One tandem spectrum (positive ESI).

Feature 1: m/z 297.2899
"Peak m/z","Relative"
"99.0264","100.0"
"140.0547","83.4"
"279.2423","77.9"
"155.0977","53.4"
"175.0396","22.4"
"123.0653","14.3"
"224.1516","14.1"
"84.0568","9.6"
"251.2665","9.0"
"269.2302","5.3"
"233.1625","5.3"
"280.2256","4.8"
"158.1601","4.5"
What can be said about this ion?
The ion is C18H37N2O+. This scan alone may not settle the call. Some main peaks are unassigned, so the spectrum may be mixed. It comes off at 9.8 min.

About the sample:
Organism: Homo sapiens
Acquired on: LTQ Orbitrap Velos
Method: lipidomics, positive mode
Time: 0 hours
Material: Calu-3 2B4 cells
Treatment: MERS-CoV delta16 mutant infection
Title: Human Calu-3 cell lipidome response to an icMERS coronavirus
